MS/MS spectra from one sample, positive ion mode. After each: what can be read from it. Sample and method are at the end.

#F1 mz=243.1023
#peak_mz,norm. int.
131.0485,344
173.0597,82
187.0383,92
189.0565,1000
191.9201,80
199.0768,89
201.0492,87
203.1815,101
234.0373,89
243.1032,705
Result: Small ions: 131.0485 C9H7O+. Retention 7.8 min.

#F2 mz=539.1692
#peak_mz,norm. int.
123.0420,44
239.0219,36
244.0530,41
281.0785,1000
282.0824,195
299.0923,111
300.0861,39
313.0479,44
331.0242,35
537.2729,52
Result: The ion is C30H28NaO8+. A better scan would help confirm this. Estimated probability 0.93. Retention 7.8 min.
Annotated peaks: 281.0785 C15H14NaO4+ | 123.0420 C5H8NaO2+

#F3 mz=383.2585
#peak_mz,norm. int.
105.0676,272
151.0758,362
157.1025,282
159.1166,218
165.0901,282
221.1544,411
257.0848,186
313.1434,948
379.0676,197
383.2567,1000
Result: Best ion formula, uncertain: C25H35O3+. A better scan would help confirm this. Retention 7.8 min.

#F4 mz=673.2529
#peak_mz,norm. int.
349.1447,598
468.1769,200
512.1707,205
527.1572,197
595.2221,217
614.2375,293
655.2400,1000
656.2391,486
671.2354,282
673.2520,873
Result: Mass differences fit H2O to 655.2400. Retention 7.8 min.

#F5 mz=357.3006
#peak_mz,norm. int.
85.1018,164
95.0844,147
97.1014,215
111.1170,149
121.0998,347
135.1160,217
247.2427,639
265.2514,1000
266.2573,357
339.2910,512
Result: The ion is C21H41O4+. A better scan would help confirm this. Retention 7.9 min.

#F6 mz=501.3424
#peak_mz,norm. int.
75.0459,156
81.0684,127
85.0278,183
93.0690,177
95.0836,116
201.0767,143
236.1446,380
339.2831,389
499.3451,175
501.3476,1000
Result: Small ions: 85.0278 C4H5O2+. Retention 7.9 min.

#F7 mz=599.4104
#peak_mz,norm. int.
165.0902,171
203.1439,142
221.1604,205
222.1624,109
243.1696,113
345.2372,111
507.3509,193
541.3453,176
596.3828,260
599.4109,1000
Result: Best ion formula, uncertain: C40H55O4+. A better scan would help confirm this. Retention 7.9 min.

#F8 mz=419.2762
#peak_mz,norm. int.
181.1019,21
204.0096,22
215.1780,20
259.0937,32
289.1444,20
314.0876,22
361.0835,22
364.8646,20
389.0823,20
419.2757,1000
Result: Best ion formula, uncertain: C23H40NaO5+. Another ion of the same compound would help confirm this. Retention 7.9 min.

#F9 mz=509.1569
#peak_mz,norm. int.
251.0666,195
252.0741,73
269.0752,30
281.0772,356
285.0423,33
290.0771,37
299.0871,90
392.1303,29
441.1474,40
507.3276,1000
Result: Best ion formula, uncertain: C29H26NaO7+. Much of the strong signal is not assigned to this ion. Retention 7.9 min.

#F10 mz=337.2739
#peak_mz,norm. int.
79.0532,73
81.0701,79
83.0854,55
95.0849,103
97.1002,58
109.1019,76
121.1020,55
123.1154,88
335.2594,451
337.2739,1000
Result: The ion is C21H37O3+. A better scan would help confirm this. Retention 8.1 min.

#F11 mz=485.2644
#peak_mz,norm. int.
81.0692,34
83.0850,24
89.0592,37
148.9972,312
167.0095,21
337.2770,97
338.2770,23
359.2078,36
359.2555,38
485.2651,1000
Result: [M+Na]+ of C23H43O7P; a weak lead is CCCCCC=CCC=CCCCCCCCC(=O)OCC(O)COP(=O)(O)OCC or something close to it. Estimated probability 0.50. Retention 8.1 min.
Ranked candidates for C23H43O7P [M+Na]+: 0.23 CCCCCC=CCC=CCCCCCCCC(=O)OCC(O)COP(=O)(O)OCC | 0.09 CCCCCC=CCC=CCCCCCCCC(=O)OCC(O)COP(=O)(OC)OC (in silico) | 0.68 other
Annotated peaks: 485.2651 precursor | 359.2555 C21H36NaO3+ (loss of C2H7O4P) | 148.9972 C2H7NaO4P+ | 89.0592 C4H9O2+ | 83.0850 C6H11+ | 81.0692 C6H9+

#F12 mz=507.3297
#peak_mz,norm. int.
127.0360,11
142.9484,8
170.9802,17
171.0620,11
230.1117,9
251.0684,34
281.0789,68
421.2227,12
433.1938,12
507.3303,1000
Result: Best ion formula, uncertain: C27H48NaO7+. Another ion of the same compound would help confirm this. Retention 8.1 min.

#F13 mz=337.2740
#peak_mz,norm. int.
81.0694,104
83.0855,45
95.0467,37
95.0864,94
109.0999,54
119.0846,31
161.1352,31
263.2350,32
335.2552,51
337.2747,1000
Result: The ion is C21H37O3+. Retention 8.1 min.

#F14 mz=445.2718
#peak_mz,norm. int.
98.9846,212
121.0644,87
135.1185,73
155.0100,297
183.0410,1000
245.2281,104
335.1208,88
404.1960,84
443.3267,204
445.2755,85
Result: Best ion formula, uncertain: C22H41N2O5S+. A better scan would help confirm this. Retention 8.1 min.

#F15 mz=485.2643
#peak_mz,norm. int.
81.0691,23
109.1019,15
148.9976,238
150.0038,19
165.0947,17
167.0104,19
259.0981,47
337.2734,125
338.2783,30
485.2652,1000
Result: [M+Na]+ of C23H43O7P; a weak lead is CCCCCC=CCC=CCCCCCCCC(=O)OCC(O)COP(=O)(O)OCC or something close to it. Likely class: Glycerophospholipids. Estimated probability 0.52. Retention 8.1 min.
Ranked candidates for C23H43O7P [M+Na]+: 0.34 CCCCCC=CCC=CCCCCCCCC(=O)OCC(O)COP(=O)(O)OCC | 0.07 CCCCCC=CCC=CCCCCCCCC(=O)OCC(O)COP(=O)(OC)OC (in silico) | 0.59 other
Annotated peaks: 485.2652 precursor | 337.2734 C21H37O3+ (loss of C2H6NaO4P) | 148.9976 C2H7NaO4P+ | 109.1019 C8H13+ | 81.0691 C6H9+

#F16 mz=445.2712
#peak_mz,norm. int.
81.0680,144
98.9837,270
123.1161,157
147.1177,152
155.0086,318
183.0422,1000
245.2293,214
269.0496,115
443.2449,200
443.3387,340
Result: Best ion formula, uncertain: C23H42O6P+. Much of the strong signal is not assigned to this ion. Retention 8.1 min.

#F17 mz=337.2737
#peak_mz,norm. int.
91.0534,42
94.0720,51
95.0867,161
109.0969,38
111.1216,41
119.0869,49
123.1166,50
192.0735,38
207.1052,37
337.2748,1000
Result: Best ion formula, uncertain: C21H37O3+. Retention 8.1 min.

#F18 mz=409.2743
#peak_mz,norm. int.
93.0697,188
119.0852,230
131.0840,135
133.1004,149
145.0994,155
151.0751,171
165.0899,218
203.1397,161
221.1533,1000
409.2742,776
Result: Ion C27H37O3+, likely [M+H]+ of C27H36O3; structure open. Estimated probability 0.78. Retention 8.1 min.
Ranked candidates for C27H36O3 [M+H]+: 0.22 Apo-10'-violaxanthal, CC(C=CC=O)=CC=CC=C(C)C=CC=C(C)C=CC12OC1(C)CC(O)CC2(C)C | 0.05 CC(C=CC=O)=CC=CC=C(C)C=CC=C(C)C1C=C2C(C)(C)CC(O)CC2(C)O1 (in silico) | 0.03 CC(=O)CCCC(C)(C)C(=O)C=CC(C)=CC=CC(C)=CC=CC=C(C)C=CC=O | 0.70 other
Annotated peaks: 409.2742 precursor | 221.1533 C14H21O2+ (loss of C13H16O) | 165.0899 C10H13O2+ | 151.0751 C9H11O2+ | 133.1004 C10H13+ | 119.0852 C9H11+ | 93.0697 C7H9+

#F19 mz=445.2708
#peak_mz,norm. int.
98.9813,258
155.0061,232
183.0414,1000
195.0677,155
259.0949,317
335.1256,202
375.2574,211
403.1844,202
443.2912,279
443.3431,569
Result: Best ion formula, uncertain: C23H42O6P+. Another ion of the same compound would help confirm this. Much of the strong signal is not assigned to this ion. Retention 8.1 min.

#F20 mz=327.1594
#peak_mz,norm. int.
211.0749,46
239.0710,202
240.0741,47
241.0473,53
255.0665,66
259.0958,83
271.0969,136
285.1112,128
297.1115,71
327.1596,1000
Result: Ion C20H23O4+, likely [M+H]+ of C20H22O4; structure open. Estimated probability 0.98. Retention 8.2 min.
Ranked candidates for C20H22O4 [M+H]+: 0.29 Dentatin, C=CC(C)(C)c1c2c(c(OC)c3ccc(=O)oc13)C=CC(C)(C)O2 | 0.17 C=CC(C)(C)c1c(OC)c2c(c3ccc(=O)oc13)OC(C)(C)C=C2 | 0.54 other
Annotated peaks: 327.1596 precursor | 297.1115 C18H17O4+ (loss of C2H6) | 285.1112 C17H17O4+ (loss of C3H6) | 271.0969 C16H15O4+ (loss of C4H8) | 259.0958 C15H15O4+ (loss of C5H8) | 211.0749 C14H11O2+ (loss of C6H12O2)

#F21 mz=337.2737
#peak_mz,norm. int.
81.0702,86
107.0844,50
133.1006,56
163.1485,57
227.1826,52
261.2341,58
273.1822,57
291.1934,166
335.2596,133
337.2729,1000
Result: Best ion formula, uncertain: C21H37O3+. Retention 8.2 min.

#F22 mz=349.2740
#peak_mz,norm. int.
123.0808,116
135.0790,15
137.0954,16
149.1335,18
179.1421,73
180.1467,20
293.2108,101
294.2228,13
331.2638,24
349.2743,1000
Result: Ion C22H37O3+, likely [M+H]+ of C22H36O3; structure open. Estimated probability 0.82. Retention 8.2 min.
Ranked candidates for C22H36O3 [M+H]+: 0.30 CCCC=Cc1oc(CCCCCCCCCCC(=O)O)c(C)c1C | 0.70 other
Annotated peaks: 349.2743 precursor | 293.2108 C18H29O3+ (loss of C4H8) | 179.1421 C12H19O+ (loss of C10H18O2) | 137.0954 C9H13O+ | 123.0808 C8H11O+

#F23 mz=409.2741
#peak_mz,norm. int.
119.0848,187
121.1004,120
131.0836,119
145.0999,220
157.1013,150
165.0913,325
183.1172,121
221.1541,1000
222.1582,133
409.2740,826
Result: Ion C27H37O3+, likely [M+H]+ of C27H36O3; structure open. Estimated probability 0.79. Retention 8.2 min.
Ranked candidates for C27H36O3 [M+H]+: 0.23 Apo-10'-violaxanthal, CC(C=CC=O)=CC=CC=C(C)C=CC=C(C)C=CC12OC1(C)CC(O)CC2(C)C | 0.05 CC(C=CC=O)=CC=CC=C(C)C=CC=C(C)C1C=C2C(C)(C)CC(O)CC2(C)O1 (in silico) | 0.03 CC(=O)CCCC(C)(C)C(=O)C=CC(C)=CC=CC(C)=CC=CC=C(C)C=CC=O | 0.69 other
Annotated peaks: 409.2740 precursor | 221.1541 C14H21O2+ (loss of C13H16O) | 183.1172 C14H15+ | 165.0913 C10H13O2+ | 157.1013 C12H13+ | 121.1004 C9H13+ | 119.0848 C9H11+

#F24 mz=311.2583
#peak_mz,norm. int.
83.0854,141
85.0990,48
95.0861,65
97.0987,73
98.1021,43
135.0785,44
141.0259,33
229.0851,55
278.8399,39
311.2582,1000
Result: The ion is C19H35O3+. Retention 8.2 min.

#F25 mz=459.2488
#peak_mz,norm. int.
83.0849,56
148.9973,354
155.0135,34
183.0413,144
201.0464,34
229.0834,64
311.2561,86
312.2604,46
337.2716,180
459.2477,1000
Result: Best ion formula, uncertain: C21H41NaO7P+. A better scan would help confirm this. Estimated probability 0.72. Retention 8.2 min.
Ranked candidates for C21H41O7P [M+Na]+: 0.08 CCCCCCC=CCCCCCCCC(=O)OCC(O)COP(=O)(O)OCC (in silico) | 0.04 CCCCCCC=CCCCCCCCC(=O)OCC(O)COP(=O)(OC)OC (in silico) | 0.88 other
Annotated peaks: 459.2477 precursor | 337.2716 C19H38NaO3+ (loss of C2H3O4P) | 148.9973 C2H7NaO4P+ | 83.0849 C6H11+

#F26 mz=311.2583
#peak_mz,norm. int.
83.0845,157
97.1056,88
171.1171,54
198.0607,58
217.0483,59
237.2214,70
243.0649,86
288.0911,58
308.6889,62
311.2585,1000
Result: Best ion formula, uncertain: C19H35O3+. Retention 8.3 min.

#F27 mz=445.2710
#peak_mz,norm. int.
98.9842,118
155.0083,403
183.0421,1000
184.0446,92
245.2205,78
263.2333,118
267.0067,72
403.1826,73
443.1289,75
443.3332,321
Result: Best ion formula, uncertain: C23H42O6P+. Another ion of the same compound would help confirm this. Estimated probability 0.79. Retention 8.3 min.
Annotated peaks: 183.0421 C5H12O5P+ | 98.9842 H4O4P+

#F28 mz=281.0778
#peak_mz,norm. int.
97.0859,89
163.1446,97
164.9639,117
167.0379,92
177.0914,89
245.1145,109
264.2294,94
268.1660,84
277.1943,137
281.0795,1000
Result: Best ion formula, uncertain: C15H14NaO4+. A better scan would help confirm this. Retention 8.3 min.

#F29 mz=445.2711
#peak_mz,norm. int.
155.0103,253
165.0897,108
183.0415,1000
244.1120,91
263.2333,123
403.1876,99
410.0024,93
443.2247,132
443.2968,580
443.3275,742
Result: Best ion formula, uncertain: C23H42O6P+. Another ion of the same compound would help confirm this. Retention 8.3 min.

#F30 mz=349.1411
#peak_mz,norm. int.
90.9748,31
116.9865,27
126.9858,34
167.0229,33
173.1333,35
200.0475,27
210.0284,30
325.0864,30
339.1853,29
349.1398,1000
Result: Best ion formula, uncertain: C20H22NaO4+. A better scan would help confirm this. Retention 8.4 min.

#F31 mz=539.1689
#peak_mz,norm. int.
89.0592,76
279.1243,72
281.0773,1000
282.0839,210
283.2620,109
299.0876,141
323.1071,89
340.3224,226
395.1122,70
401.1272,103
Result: The ion is C30H28NaO8+. A better scan would help confirm this. Estimated probability 0.95. Retention 8.4 min.
Annotated peaks: 395.1122 C22H19O7+ (loss of C8H9NaO) | 323.1071 C23H15O2+ | 299.0876 C15H16NaO5+ | 281.0773 C15H14NaO4+

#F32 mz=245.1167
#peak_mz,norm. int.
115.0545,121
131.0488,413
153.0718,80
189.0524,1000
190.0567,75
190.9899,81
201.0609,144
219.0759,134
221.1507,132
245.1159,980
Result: Best ion formula, uncertain: C15H17O3+. Retention 8.4 min.

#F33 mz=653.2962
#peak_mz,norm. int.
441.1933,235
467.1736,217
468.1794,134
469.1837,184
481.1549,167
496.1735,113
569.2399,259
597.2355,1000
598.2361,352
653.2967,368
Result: Ion C37H41N4O7+, likely [M+H]+ of C37H40N4O7; structure open. Retention 8.4 min.

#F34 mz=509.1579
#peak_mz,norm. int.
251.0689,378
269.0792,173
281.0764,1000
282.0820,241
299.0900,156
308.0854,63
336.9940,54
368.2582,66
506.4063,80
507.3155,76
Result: Best ion formula, uncertain: C26H30KO8+. A better scan would help confirm this. Retention 8.4 min.

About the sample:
Source: Citrus sinensis
Instrument: maXis 4G
Preparation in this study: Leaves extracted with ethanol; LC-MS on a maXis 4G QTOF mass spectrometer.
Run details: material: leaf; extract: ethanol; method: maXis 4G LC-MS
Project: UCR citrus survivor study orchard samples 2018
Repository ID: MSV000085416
